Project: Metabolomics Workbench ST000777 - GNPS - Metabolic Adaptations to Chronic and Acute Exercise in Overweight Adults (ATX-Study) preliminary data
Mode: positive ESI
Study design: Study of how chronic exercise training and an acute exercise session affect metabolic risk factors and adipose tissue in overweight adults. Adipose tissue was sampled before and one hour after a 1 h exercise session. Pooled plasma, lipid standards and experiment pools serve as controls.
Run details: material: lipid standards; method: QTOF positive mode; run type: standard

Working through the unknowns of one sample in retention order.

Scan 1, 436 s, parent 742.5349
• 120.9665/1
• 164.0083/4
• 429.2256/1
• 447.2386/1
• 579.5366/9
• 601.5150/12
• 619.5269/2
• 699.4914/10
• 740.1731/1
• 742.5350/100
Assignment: A weak lead: PE 34:0, C39H78NO8P, [M+Na]+.
Assigned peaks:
164.0083: C2H8NNaO4P+
601.5150: C37H70NaO4+
619.5269: C37H72NaO5+
699.4914: C37H73NaO8P+ (C2H5N lost)
742.5350: C39H78NNaO8P+ (precursor)

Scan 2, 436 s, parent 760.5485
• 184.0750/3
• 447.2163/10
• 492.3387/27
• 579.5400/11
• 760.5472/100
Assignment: Ion formula probably C41H79NO9P+.

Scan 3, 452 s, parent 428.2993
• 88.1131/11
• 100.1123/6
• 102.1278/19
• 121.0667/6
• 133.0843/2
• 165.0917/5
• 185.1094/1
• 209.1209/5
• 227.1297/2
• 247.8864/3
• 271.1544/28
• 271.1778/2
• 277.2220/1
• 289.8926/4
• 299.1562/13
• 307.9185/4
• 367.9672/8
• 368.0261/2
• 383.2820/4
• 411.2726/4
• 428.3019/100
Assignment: Precursor loses NH3 to 411.2726. Low-mass fragments fit 102.1278 C6H16N+, 100.1123 C6H14N+, 88.1131 C5H14N+. No formula scored well. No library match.

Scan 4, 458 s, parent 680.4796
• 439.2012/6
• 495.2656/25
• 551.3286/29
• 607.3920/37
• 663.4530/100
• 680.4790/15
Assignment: Likely Tris(2,4-di-tert-butylphenyl)phosphate, CC(C)(C)c1ccc(OP(=O)(Oc2ccc(C(C)(C)C)cc2C(C)(C)C)Oc2ccc(C(C)(C)C)cc2C(C)(C)C)c(C(C)(C)C)c1 (C42H63O4P, [M+NH4]+). Likely class: Organic phosphoric acids and derivatives.
Structure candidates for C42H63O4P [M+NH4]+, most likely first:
0.73 Tris(2,4-di-tert-butylphenyl)phosphate, CC(C)(C)c1ccc(OP(=O)(Oc2ccc(C(C)(C)C)cc2C(C)(C)C)Oc2ccc(C(C)(C)C)cc2C(C)(C)C)c(C(C)(C)C)c1
0.04 tris(3,5-ditert-butylphenyl) phosphate, CC(C)(C)c1cc(OP(=O)(Oc2cc(C(C)(C)C)cc(C(C)(C)C)c2)Oc2cc(C(C)(C)C)cc(C(C)(C)C)c2)cc(C(C)(C)C)c1
0.23 other
Assigned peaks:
439.2012: C26H32O4P+
495.2656: C30H40O4P+
551.3286: C34H48O4P+
607.3920: C38H56O4P+ (C4H11N lost)
663.4530: C42H64O4P+ (NH3 lost)
680.4790: C42H67NO4P+ (precursor)

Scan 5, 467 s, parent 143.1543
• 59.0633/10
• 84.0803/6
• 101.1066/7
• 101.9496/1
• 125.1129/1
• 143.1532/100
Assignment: Likely formula C8H18N2 ([M+H]+, ion C8H19N2+). Likely class: Organonitrogen compounds.
Structure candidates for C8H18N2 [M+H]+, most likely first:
0.06 N,N'-di(propan-2-yl)ethene-1,2-diamine, CC(C)NC=CNC(C)C
0.06 N,N'-di(propan-2-yl)ethanimidamide, CC(=NC(C)C)NC(C)C
0.88 other
Assigned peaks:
84.0803: C5H10N+ (C3H9N lost)
101.1066: C5H13N2+ (C3H6 lost)
143.1532: C8H19N2+ (precursor)

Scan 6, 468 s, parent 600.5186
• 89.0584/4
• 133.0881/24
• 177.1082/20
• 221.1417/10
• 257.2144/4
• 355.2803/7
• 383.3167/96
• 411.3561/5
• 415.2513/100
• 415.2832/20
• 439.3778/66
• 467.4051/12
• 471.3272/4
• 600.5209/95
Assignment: Ion formula C35H70NO6+; adduct and structure open. Likely class: Glycerolipids. A better scan would help confirm this.
Assigned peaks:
383.3167: C23H43O4+
439.3778: C27H51O4+
600.5209: C35H70NO6+ (precursor)

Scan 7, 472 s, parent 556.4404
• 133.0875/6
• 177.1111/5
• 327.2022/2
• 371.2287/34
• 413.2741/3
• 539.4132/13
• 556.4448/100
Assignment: Tentatively Octaethylene glycol monododecyl ether, CCCCCCCCCCCCOCCOCCOCCOCCOCCOCCOCCOCCO or a related isomer (C28H58O9, [M+NH4]+). Likely class: Organooxygen compounds.
Structure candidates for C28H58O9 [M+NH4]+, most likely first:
0.41 Octaethylene glycol monododecyl ether, CCCCCCCCCCCCOCCOCCOCCOCCOCCOCCOCCOCCO
0.59 other
Assigned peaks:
177.1111: C8H17O4+
327.2022: C14H31O8+
371.2287: C16H35O9+
413.2741: C19H41O9+
539.4132: C28H59O9+ (NH3 lost)
556.4448: C28H62NO9+ (precursor)

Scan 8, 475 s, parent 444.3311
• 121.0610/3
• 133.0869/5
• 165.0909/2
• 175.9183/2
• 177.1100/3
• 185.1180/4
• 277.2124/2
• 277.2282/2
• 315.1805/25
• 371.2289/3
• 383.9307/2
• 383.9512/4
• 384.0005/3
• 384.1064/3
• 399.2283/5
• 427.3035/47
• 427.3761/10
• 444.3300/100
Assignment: Tentatively CC(C)(C)CC(C)(C)c1ccc(OCCOCCOCCOCCOCCO)cc1 (C24H42O6, [M+NH4]+). Likely class: Benzene and substituted derivatives. A better scan would help confirm this.
Structure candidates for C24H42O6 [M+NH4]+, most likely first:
0.69 CC(C)(C)CC(C)(C)c1ccc(OCCOCCOCCOCCOCCO)cc1
0.03 CCCCCC(C)(C)c1ccc(OCCOCCOCCOCCOCCO)cc1
0.28 other
Assigned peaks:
165.0909: C10H13O2+
185.1180: C10H17O3+
315.1805: C16H27O6+
427.3035: C24H43O6+ (NH3 lost)
444.3300: C24H46NO6+ (precursor)
